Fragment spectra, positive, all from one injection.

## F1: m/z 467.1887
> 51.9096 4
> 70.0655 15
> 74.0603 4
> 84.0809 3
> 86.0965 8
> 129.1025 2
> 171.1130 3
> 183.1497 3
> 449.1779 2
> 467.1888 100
Mass differences fit H2O to 449.1779. By mass alone: 171.1130 C8H15N2O2+, 129.1025 C6H13N2O+, 86.0965 C5H12N+, 84.0809 C5H10N+, 74.0603 C3H8NO+, 70.0655 C4H8N+. Possible markers: 86.0965 (leucine or isoleucine immonium), 84.0809 (lysine or pipecolate immonium), 70.0655 (proline immonium). Ranked ion formulas (unconfirmed): C19H27N6O8+ (82% of fragment height); C18H31N2O12+ (74% of fragment height). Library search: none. Retention time: 2.5 min.

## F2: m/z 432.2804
> 87.0441 5 [C4H7O2+]
> 89.0597 100 [C4H9O2+ (*CCOCCO)]
> 90.0631 4
> 133.0862 51 [C6H13O3+ (*CCOCCOCCO)]
> 134.0895 4
> 177.1123 11 [C8H17O4+ (*CCOCCOCCOCCO)]
> 415.2537 7 [C18H39O10+]
Likely Nonaethylene glycol, OCCOCCOCCOCCOCCOCCOCCOCCOCCO (C18H38O10, [M+NH4]+). Likely class: Organooxygen compounds. Retention time: 2.5 min.
Chance of each structure for C18H38O10 [M+NH4]+: Nonaethylene glycol, OCCOCCOCCOCCOCCOCCOCCOCCOCCO 0.88; something else 0.12

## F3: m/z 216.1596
> 55.0547 32 [C4H7+]
> 97.1012 60 [C7H13+]
> 99.0441 31 [C5H7O2+]
> 107.0856 36 [C8H11+]
> 125.0964 39 [C8H13O+]
> 141.0550 29
> 151.0754 34
> 169.0861 41
> 183.1019 100
> 198.1492 32 [C11H20NO2+]
C11H22NO3+; most likely C11H21NO3 as [M+H]+. No structure assigned. Retention time: 2.5 min.

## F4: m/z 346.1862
> 85.0285 17 [C4H5O2+]
> 86.0965 4
> 107.0492 100 [C7H7O+]
> 108.0526 8
> 127.0392 6 [C6H7O3+]
> 145.0498 5 [C6H9O4+]
> 149.0963 38 [C10H13O+]
> 150.0995 5
> 173.0598 6 [C11H9O2+]
> 265.1438 5 [C15H21O4+]
Tentatively Rhododendrin, CC(CCc1ccc(O)cc1)OC1OC(CO)C(O)C(O)C1O or a related isomer (C16H24O7, [M+NH4]+). Likely class: Fatty Acyls. Retention time: 2.5 min.
Chance of each structure for C16H24O7 [M+NH4]+: Rhododendrin, CC(CCc1ccc(O)cc1)OC1OC(CO)C(O)C(O)C1O 0.68; CC(O)CCc1ccc(OC2OC(CO)C(O)C(O)C2O)cc1 0.06; something else 0.26

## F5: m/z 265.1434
> 95.0492 15 [C6H7O+]
> 99.0441 25 [C5H7O2+]
> 100.0757 20
> 147.0807 17 [C10H11O+]
> 175.0758 15 [C11H11O2+]
> 193.0865 24 [C11H13O3+]
> 231.1379 18
> 248.1644 15
> 249.1473 23
> 265.1423 100 [C15H21O4+ (precursor)]
C15H21O4+; most likely C15H20O4 as [M+H]+. No structure assigned. Retention time: 2.5 min.

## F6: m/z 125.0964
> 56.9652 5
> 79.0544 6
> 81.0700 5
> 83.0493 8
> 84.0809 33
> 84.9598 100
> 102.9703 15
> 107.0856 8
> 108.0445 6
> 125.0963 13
By mass alone: 107.0856 C8H11+, 84.0809 C5H10N+, 83.0493 C5H7O+, 81.0700 C6H9+, 79.0544 C6H7+. Possible markers: 84.0809 (lysine or pipecolate immonium). No confident formula. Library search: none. Retention time: 2.5 min.

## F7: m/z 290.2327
> 74.0967 35
> 99.0441 59 [C5H7O2+]
> 127.0756 75 [C7H11O2+]
> 153.0911 56 [C9H13O2+]
> 169.0859 59
> 191.1433 28 [C13H19O+]
> 195.1021 41
> 209.1538 100 [C13H21O2+]
> 237.1124 54
> 255.1228 63
Tentative composition C15H32NO4+. Retention time: 2.5 min.

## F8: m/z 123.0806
> 56.9652 13
> 67.0546 20 [C5H7+]
> 70.0129 18
> 79.0180 51 [C5H3O+]
> 79.0544 11 [C6H7+]
> 81.0700 14 [C6H9+]
> 88.0232 20
> 95.0492 11 [C6H7O+]
> 95.0855 42 [C7H11+]
> 123.0806 100 [C8H11O+ (precursor)]
C8H11O+; most likely C8H10O as [M+H]+. No structure assigned. Retention time: 2.5 min.

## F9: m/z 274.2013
> 70.0654 36
> 99.0441 66 [C5H7O2+]
> 153.0911 61
> 181.0859 32
> 193.1228 42 [C12H17O2+]
> 211.1332 100 [C12H19O3+]
> 221.1173 36
> 223.1327 52
> 239.1279 37
> 241.1433 57
Tentative composition C14H28NO4+. Retention time: 2.5 min.

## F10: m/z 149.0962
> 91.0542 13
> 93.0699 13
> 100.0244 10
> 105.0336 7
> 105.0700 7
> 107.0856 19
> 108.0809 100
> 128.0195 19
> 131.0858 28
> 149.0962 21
Ion formula C10H13O+; adduct and structure open. Much of the strong signal is not assigned to this ion. Retention time: 2.6 min.

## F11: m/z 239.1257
> 69.0450 4
> 83.0605 10
> 99.0441 7 [C5H7O2+]
> 111.0805 11 [C7H11O+]
> 144.0810 4
> 163.0753 3
> 207.0994 13 [C10H16NaO3+]
> 220.1333 3
> 221.1159 3 [C11H18NaO3+]
> 239.1255 100 [C11H20NaO4+ (precursor)]
C11H20NaO4+; most likely C11H20O4 as [M+Na]+. No structure assigned. Retention time: 2.6 min.

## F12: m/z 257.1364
> 99.0440 16 [C5H7O2+]
> 111.0805 75 [C7H11O+]
> 125.0962 8 [C8H13O+]
> 141.0913 9 [C8H13O2+]
> 165.0911 8 [C10H13O2+]
> 167.0857 13
> 181.1224 9 [C11H17O2+]
> 221.1537 9
> 223.1327 8
> 257.1361 100 [C11H22NaO5+ (precursor)]
Tentative composition C11H22NaO5+. This ion alone may not settle the call. Retention time: 2.6 min.

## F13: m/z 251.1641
> 81.0700 35 [C6H9+]
> 93.0699 30 [C7H9+]
> 95.0855 35 [C7H11+]
> 97.1012 64 [C7H13+]
> 107.0856 44 [C8H11+]
> 109.0649 29 [C7H9O+]
> 125.0963 100 [C8H13O+]
> 143.1069 44 [C8H15O2+]
> 217.1434 99
> 251.1642 72 [C15H23O3+ (precursor)]
C15H23O3+; most likely C15H22O3 as [M+H]+. No structure assigned. Retention time: 2.6 min.

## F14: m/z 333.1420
> 81.0700 11 [C6H9+]
> 84.0809 3
> 98.0965 39 [C6H12N+]
> 99.0998 3
> 219.0263 43 [C9H6F3O3+]
> 220.0297 4
> 233.1046 3
> 316.1154 87 [C15H17F3NO3+]
> 317.1188 15
> 333.1419 100 [C15H20F3N2O3+ (precursor)]
Tentatively Flecainide meta-O-dealkylated, O=C(NCC1CCCCN1)c1cc(O)ccc1OCC(F)(F)F (C15H19F3N2O3, [M+H]+). Likely class: Benzene and substituted derivatives. Retention time: 2.6 min.
Chance of each structure for C15H19F3N2O3 [M+H]+: Flecainide meta-O-dealkylated, O=C(NCC1CCCCN1)c1cc(O)ccc1OCC(F)(F)F 0.68; something else 0.32

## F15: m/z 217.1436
> 55.0547 40 [C4H7+]
> 97.1013 55 [C7H13+]
> 123.0806 37 [C8H11O+]
> 125.0963 32 [C8H13O+]
> 137.0964 38 [C9H13O+]
> 151.0755 70 [C9H11O2+]
> 165.0912 37 [C10H13O2+]
> 183.1019 100 [C10H15O3+]
> 189.0912 31
> 217.1435 40 [C11H21O4+ (precursor)]
A weak lead: MG 8:1, C11H20O4, [M+H]+. Retention time: 2.6 min.

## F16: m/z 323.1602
> 124.0759 20 [C7H10NO+]
> 136.0760 8 [C8H10NO+]
> 164.0706 100 [C9H10NO2+]
> 165.0740 9
> 182.0815 98 [C9H12NO3+]
> 183.0849 10
Tentative composition C16H23N2O5+. Retention time: 2.7 min.

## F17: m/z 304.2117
> 72.0811 28
> 88.0758 100
> 99.0441 23 [C5H7O2+]
> 107.0856 19 [C8H11+]
> 113.0598 30 [C6H9O2+]
> 125.0964 20 [C8H13O+]
> 164.0706 48 [C9H10NO2+]
> 180.1020 37
> 182.0815 22
> 188.0709 20
Tentative composition C15H30NO5+. A better scan would help confirm this. Retention time: 2.7 min.

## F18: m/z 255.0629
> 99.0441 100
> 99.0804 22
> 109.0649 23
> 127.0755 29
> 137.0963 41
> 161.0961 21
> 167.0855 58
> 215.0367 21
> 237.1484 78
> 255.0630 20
By mass alone: 127.0755 C7H11O2+, 109.0649 C7H9O+, 99.0804 C6H11O+, 99.0441 C5H7O2+. No confident formula. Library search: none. Retention time: 2.7 min.

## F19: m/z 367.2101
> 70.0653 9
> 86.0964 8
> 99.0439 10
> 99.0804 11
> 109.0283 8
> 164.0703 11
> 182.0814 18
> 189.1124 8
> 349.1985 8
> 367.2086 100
By mass alone: 109.0283 C6H5O2+, 99.0804 C6H11O+, 99.0439 C5H7O2+, 86.0964 C5H12N+, 70.0653 C4H8N+. Possible markers: 86.0964 (leucine or isoleucine immonium), 70.0653 (proline immonium). No confident formula. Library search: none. Retention time: 2.7 min.

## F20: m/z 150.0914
> 72.0446 16 [C3H6NO+]
> 93.0573 11 [C6H7N+•]
> 93.0699 5 [C7H9+]
> 100.0244 11
> 105.0336 100 [C7H5O+]
> 106.0369 8
> 110.0088 4
> 120.0446 8 [C7H6NO+]
> 128.0195 25
> 150.0915 83 [C9H12NO+ (precursor)]
Ion formula C9H12NO+; adduct and structure open. Retention time: 2.7 min.
Chance of each structure: [hydroxy(phenyl)methylidene]-dimethylazanium, C[N+](C)=C(O)c1ccccc1 as [M+H]+ 0.40; N-ethylbenzamide, CCNC(=O)c1ccccc1 as [M+H]+ 0.10; something else 0.50

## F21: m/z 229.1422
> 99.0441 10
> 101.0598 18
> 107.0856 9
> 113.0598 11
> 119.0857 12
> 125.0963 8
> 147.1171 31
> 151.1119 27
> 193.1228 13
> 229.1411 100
By mass alone: 151.1119 C10H15O+, 125.0963 C8H13O+, 113.0598 C6H9O2+, 107.0856 C8H11+, 101.0598 C5H9O2+, 99.0441 C5H7O2+. No confident formula. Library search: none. Retention time: 2.7 min.

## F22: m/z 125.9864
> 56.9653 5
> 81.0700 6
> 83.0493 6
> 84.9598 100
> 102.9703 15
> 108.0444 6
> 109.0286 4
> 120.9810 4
Likely calcium adduct ion: CaC3H4NO2+. Retention time: 2.8 min.

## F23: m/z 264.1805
> 59.0496 16 [C3H7O+]
> 85.0650 14 [C5H9O+]
> 93.0699 14 [C7H9+]
> 99.0441 19 [C5H7O2+]
> 101.0597 10 [C5H9O2+]
> 113.0598 100 [C6H9O2+]
> 114.0633 13
> 115.0755 21 [C6H11O2+]
> 120.0809 11
> 121.1014 13 [C9H13+]
Tentative composition C12H26NO5+. A better scan would help confirm this. Retention time: 2.8 min.

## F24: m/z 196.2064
> 55.0547 2 [C4H7+]
> 83.0856 7 [C6H11+]
> 97.0284 2
> 114.1279 19 [C7H16N+]
> 115.1312 2
> 133.1015 2
> 137.0964 2
> 154.1228 2
> 179.1068 2
> 196.2064 100 [C13H26N+ (precursor)]
Tentatively N,N-Dicyclohexylmethylamine, CN(C1CCCCC1)C1CCCCC1 (C13H25N, [M+H]+). Likely class: Organonitrogen compounds. Retention time: 2.8 min.
Chance of each structure for C13H25N [M+H]+: N,N-Dicyclohexylmethylamine, CN(C1CCCCC1)C1CCCCC1 0.61; N-hept-6-enylcyclohexanamine, C=CCCCCCNC1CCCCC1 0.07; something else 0.32

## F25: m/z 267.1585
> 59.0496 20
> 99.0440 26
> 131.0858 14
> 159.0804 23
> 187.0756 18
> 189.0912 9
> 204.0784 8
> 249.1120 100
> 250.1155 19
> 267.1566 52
By mass alone: 131.0858 C10H11+, 99.0440 C5H7O2+, 59.0496 C3H7O+. No confident formula. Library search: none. Retention time: 2.8 min.

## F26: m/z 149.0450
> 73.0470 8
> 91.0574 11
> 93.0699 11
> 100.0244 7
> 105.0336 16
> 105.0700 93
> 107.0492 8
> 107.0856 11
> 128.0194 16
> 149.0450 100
No confident formula. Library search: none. Retention time: 2.8 min.

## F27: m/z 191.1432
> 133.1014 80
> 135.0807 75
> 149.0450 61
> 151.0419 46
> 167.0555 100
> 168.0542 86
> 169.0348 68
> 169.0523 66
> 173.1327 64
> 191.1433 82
Ion formula C13H19O+; adduct and structure open. Retention time: 2.8 min.

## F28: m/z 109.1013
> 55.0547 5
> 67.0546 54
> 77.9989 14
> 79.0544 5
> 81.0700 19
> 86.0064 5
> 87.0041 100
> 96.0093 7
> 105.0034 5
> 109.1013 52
Ion formula C8H13+; adduct and structure open. A better scan would help confirm this. Retention time: 2.8 min.

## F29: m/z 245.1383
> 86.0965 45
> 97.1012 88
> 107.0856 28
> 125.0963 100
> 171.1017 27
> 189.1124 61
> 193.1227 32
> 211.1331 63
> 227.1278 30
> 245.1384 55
Mass differences fit H2O to 227.1278. By mass alone: 171.1017 C9H15O3+, 125.0963 C8H13O+, 107.0856 C8H11+, 97.1012 C7H13+, 86.0965 C5H12N+. Possible markers: 86.0965 (leucine or isoleucine immonium). No confident formula. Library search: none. Retention time: 2.8 min.

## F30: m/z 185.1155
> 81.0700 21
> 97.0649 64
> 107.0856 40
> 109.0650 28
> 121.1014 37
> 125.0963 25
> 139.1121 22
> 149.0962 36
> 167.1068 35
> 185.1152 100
By mass alone: 125.0963 C8H13O+, 121.1014 C9H13+, 109.0650 C7H9O+, 107.0856 C8H11+, 97.0649 C6H9O+, 81.0700 C6H9+. No confident formula. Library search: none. Retention time: 2.8 min.

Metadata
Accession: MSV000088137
